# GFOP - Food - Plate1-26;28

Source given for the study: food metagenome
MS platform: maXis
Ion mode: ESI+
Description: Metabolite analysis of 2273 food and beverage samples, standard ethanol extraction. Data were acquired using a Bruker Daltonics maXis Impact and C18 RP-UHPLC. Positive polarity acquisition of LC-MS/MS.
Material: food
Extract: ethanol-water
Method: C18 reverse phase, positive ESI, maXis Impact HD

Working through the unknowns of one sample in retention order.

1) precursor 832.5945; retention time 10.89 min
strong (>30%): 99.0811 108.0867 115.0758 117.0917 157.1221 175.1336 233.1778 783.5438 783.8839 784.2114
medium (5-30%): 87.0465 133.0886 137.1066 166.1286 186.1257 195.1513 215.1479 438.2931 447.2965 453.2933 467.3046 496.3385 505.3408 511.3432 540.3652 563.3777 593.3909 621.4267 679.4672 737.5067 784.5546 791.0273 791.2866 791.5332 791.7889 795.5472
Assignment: By mass alone: 137.1066 C8H13N2+, 117.0917 C6H13O2+, 115.0758 C6H11O2+, 99.0811 C6H11O+. No formula scored well. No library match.

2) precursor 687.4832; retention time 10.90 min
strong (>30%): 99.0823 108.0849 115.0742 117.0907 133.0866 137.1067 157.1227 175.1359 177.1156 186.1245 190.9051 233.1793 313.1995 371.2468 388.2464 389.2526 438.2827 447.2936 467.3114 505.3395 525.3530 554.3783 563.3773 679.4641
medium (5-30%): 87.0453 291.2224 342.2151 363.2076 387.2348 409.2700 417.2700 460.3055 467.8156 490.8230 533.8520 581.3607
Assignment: By mass alone: 157.1227 C9H17O2+, 137.1067 C8H13N2+. No formula scored well. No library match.

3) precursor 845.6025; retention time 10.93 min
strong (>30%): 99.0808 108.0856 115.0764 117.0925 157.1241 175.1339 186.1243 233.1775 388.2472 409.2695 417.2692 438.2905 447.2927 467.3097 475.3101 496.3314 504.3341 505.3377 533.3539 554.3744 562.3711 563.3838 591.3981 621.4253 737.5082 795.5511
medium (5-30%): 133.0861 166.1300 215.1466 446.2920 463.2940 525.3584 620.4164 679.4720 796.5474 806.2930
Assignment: By mass alone: 99.0808 C6H11O+. No formula scored well. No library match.

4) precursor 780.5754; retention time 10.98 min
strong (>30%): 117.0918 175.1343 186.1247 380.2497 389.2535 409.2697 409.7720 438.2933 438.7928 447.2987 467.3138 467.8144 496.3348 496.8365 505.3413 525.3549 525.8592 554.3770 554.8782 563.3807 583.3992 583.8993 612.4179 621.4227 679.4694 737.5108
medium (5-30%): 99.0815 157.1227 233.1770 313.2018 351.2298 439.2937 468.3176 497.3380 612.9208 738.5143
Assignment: By mass alone: 157.1227 C9H17O2+, 117.0918 C6H13O2+. No formula scored well. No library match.

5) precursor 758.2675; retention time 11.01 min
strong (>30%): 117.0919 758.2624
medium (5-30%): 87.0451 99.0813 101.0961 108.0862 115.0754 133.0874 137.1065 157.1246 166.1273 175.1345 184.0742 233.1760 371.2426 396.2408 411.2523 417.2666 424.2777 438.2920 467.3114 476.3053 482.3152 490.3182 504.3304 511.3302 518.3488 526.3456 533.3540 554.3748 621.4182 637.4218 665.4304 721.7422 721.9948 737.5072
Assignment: By mass alone: 137.1065 C8H13N2+, 117.0919 C6H13O2+, 99.0813 C6H11O+. No formula scored well. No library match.

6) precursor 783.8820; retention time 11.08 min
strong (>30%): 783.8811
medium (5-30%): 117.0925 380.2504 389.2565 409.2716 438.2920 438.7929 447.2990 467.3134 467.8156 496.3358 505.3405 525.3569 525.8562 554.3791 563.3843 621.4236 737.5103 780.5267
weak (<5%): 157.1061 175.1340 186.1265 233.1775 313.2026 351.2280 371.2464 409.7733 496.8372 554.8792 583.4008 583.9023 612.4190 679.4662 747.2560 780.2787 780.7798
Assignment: No formula scored well. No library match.

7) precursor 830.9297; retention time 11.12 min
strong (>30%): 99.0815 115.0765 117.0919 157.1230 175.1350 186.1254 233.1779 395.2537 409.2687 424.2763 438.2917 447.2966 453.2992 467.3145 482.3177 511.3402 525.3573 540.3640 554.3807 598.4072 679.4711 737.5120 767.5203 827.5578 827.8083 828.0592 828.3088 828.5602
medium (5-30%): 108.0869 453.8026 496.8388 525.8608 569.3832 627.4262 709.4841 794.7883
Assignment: By mass alone: 157.1230 C9H17O2+, 117.0919 C6H13O2+, 99.0815 C6H11O+. No formula scored well. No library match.

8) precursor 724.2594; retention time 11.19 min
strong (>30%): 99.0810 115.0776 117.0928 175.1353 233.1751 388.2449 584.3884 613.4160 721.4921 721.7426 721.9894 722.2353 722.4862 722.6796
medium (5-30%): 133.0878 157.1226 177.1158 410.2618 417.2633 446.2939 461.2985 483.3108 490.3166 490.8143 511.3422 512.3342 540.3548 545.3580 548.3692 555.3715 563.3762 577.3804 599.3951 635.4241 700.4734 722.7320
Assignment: By mass alone: 157.1226 C9H17O2+, 99.0810 C6H11O+. No formula scored well. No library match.

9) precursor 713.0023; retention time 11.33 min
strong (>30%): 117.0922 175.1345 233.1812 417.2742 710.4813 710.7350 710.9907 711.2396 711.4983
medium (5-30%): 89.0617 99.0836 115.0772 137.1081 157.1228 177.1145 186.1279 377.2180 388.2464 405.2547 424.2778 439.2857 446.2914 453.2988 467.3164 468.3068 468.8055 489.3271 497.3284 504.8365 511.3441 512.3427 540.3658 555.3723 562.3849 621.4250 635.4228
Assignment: By mass alone: 157.1228 C9H17O2+, 137.1081 C8H13N2+. No formula scored well. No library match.

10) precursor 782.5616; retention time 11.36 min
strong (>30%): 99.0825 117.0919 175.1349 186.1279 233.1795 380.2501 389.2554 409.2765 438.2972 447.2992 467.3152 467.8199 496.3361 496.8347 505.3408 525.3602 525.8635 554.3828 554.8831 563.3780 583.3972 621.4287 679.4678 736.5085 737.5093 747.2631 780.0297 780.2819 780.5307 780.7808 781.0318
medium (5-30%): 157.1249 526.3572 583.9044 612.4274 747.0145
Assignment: Ion formula probably C42H82NNaO8P+. This scan alone may not settle the call.

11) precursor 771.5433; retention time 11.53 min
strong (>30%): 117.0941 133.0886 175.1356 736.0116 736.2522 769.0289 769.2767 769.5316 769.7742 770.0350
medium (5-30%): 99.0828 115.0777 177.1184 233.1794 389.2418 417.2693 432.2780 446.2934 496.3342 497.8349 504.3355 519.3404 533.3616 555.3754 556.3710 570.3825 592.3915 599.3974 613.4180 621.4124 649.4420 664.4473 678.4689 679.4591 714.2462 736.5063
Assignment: Mass differences fit H2O + NH3 to 736.5063. No formula scored well. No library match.

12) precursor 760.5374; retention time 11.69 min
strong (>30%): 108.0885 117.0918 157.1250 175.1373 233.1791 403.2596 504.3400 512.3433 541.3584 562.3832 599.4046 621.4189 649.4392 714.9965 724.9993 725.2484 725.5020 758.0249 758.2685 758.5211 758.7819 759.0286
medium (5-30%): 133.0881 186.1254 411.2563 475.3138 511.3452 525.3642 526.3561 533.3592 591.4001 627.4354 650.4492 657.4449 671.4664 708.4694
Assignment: Mass differences fit H2O + NH3 to 725.5020. By mass alone: 117.0918 C6H13O2+. No formula scored well. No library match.

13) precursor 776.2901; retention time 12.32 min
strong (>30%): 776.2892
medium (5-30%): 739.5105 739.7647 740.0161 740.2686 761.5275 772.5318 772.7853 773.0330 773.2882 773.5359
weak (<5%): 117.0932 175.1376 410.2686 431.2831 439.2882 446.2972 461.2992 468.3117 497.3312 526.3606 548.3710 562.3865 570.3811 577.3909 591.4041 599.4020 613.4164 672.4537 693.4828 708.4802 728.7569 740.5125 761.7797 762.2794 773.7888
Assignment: Mass differences fit 2 H2O to 740.2686. No formula scored well. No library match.

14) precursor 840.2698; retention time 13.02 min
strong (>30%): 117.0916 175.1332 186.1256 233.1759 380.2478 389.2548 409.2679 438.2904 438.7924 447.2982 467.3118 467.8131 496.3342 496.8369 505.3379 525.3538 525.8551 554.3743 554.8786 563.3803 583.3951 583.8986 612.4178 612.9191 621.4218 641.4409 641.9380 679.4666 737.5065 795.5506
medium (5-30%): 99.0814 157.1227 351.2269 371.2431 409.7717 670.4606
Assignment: By mass alone: 157.1227 C9H17O2+, 117.0916 C6H13O2+, 99.0814 C6H11O+. No formula scored well. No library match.
